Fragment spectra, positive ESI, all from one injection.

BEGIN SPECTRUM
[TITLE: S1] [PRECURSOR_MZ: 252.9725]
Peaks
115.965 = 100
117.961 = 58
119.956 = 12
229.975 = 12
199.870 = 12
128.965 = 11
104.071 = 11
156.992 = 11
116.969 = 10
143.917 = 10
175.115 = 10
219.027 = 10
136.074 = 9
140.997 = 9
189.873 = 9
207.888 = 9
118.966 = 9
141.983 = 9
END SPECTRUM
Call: No formula scored well. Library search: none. Eluted at 680 s.

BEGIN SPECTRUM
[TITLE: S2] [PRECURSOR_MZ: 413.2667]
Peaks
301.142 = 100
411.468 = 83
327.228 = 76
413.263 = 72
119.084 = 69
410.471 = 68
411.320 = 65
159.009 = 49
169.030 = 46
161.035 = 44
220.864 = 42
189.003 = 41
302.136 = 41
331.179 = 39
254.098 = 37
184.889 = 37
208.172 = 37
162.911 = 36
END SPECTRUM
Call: Tentative composition C24H38NaO4+. This ion alone may not settle the call. Some main peaks are unassigned, so the spectrum may be mixed. Eluted at 661 s.

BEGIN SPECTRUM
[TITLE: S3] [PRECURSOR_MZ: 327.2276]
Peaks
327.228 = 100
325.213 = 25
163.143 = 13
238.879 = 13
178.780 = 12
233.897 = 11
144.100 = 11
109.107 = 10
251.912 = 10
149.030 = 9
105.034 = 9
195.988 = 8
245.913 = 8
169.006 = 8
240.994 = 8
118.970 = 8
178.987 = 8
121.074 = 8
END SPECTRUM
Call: Tentative composition C20H32NaO2+. This ion alone may not settle the call. Eluted at 395 s.

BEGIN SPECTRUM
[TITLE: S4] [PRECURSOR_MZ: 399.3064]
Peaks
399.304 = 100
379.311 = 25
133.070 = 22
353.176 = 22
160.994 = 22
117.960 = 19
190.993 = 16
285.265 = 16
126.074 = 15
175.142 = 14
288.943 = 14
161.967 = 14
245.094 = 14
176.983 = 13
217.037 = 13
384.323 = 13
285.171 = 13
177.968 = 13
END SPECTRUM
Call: Tentative composition C28H40Na+. This ion alone may not settle the call. Some main peaks are unassigned, so the spectrum may be mixed. Eluted at 413 s.

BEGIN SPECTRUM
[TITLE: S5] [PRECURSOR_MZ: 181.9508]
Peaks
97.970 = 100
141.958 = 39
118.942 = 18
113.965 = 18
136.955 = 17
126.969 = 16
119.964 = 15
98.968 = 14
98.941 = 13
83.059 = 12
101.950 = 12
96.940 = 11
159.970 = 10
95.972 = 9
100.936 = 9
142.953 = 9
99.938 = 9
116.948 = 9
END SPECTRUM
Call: Likely inorganic or metal-containing ion. This scan alone may not settle the call. Eluted at 716 s.

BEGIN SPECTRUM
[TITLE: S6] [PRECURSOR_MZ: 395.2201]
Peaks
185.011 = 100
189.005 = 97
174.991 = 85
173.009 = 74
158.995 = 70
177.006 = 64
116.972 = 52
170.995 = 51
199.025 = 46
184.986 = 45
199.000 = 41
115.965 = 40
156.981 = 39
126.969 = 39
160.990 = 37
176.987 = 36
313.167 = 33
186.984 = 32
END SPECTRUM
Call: Likely metal adduct ion. This scan alone may not settle the call. Eluted at 678 s.

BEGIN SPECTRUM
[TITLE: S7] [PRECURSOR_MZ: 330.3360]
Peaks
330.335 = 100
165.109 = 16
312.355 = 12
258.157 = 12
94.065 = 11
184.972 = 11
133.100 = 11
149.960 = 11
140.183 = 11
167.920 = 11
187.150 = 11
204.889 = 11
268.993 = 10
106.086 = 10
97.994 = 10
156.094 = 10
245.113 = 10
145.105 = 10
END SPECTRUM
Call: Tentative composition C20H44NO2+. This scan alone may not settle the call. Eluted at 857 s.

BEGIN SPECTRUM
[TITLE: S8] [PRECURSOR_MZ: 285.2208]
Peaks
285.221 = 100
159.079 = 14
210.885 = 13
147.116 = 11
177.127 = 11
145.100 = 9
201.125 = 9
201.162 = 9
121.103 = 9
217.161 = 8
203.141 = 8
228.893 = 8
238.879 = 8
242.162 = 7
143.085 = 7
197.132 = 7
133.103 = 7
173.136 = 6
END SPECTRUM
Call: Tentative composition C20H29O+. Eluted at 172 s.
Peak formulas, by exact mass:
133.103: C10H13+
143.085: C11H11+
145.100: C11H13+
147.116: C11H15+
159.079: C11H11O+
177.127: C12H17O+
197.132: C15H17+
201.162: C15H21+
203.141: C14H19O+
217.161: C15H21O+
285.221: C20H29O+ precursor
Structure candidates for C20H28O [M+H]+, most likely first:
3,4-didehydro retinol, CC(C=CC1=C(C)C=CCC1(C)C)=CC=CC(C)=CCO, p=0.23
not listed, p=0.77

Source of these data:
Organism: Homo sapiens
Acquired on: maXis
Study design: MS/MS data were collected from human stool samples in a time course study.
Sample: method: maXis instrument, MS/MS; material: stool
Project: Human Stool Study from Human Stool
Keywords: Human, Time Course, Stool
